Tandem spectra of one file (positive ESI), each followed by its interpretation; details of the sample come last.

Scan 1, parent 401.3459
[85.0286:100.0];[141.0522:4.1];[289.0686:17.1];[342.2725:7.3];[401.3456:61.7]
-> Best ion formula, uncertain: C23H46NO4+. What was isolated is the M+1 isotope of that ion. Eluted at 635 s.

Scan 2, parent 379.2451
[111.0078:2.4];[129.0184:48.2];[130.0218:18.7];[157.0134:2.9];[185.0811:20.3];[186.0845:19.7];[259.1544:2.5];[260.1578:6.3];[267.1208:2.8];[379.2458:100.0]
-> Best ion formula, uncertain: C20H36NaO5+. Another ion of the same compound would help confirm this. Eluted at 642 s.

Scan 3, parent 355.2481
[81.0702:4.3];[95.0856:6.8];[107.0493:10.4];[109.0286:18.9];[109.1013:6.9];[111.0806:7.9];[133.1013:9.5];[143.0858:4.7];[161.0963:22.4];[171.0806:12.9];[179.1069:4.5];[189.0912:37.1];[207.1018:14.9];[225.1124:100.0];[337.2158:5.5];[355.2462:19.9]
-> Main product ions: 225.1124 C12H17O4+, 189.0912 C12H13O2+, 161.0963 C11H13O+, 109.0286 C6H5O2+. Likely formula C20H34O5 ([M+H]+, ion C20H35O5+). Eluted at 643 s.

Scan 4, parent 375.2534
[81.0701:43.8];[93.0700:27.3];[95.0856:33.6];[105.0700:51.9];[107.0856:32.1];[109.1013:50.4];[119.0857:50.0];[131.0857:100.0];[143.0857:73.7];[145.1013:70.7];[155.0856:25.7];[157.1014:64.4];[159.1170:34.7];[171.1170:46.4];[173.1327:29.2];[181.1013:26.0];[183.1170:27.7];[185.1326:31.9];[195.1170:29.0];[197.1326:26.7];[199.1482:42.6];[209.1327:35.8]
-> Fragment formulas: 157.1014 C12H13+, 143.0857 C11H11+, 131.0857 C10H11+, 119.0857 C9H11+, 109.1013 C8H13+, 105.0700 C8H9+. Likely formula C23H34O4 ([M+H]+, ion C23H35O4+). Eluted at 659 s.

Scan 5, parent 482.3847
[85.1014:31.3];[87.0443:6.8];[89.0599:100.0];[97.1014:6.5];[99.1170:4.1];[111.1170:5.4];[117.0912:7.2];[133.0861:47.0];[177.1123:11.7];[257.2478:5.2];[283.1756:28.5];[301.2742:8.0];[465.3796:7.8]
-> Low-mass fragments fit 117.0912 C6H13O2+, 111.1170 C8H15+, 97.1014 C7H13+, 89.0599 C4H9O2+, 87.0443 C4H7O2+, 85.1014 C6H13+. No formula scored well. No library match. Eluted at 666 s.

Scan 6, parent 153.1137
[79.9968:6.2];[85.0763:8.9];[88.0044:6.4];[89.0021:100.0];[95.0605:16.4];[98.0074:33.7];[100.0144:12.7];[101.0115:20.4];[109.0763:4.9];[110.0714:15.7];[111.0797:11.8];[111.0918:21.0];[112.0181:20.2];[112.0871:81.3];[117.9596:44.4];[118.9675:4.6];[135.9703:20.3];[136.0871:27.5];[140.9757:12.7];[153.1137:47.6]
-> Neutral losses: NH3 to 136.0871. Peaks explained: 136.0871 C7H10N3+, 112.0871 C5H10N3+, 111.0918 C6H11N2+, 110.0714 C5H8N3+, 95.0605 C5H7N2+, 85.0763 C4H9N2+. The ion is C7H13N4+. Eluted at 759 s.

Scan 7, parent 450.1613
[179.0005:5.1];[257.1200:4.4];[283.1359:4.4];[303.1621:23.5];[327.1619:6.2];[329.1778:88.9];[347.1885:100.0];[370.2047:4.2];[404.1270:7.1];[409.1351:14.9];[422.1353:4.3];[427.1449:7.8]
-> Formula candidates: C22H29ClN3O3S+ (score 0.18, explains 80%). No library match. Eluted at 788 s.

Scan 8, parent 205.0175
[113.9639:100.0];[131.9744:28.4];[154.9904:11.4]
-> Likely inorganic or metal-containing ion. Eluted at 789 s.

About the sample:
Source given for the study: environmental samples
Instrument: Q Exactive
Preparation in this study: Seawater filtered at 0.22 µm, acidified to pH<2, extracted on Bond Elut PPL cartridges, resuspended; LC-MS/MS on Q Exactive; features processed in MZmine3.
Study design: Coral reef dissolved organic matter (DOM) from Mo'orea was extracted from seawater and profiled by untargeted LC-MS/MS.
Method: Q Exactive LC-MS/MS, PPL extract
Setting: coral reef, Mo'orea
Material: seawater DOM (PPL extract)
Project: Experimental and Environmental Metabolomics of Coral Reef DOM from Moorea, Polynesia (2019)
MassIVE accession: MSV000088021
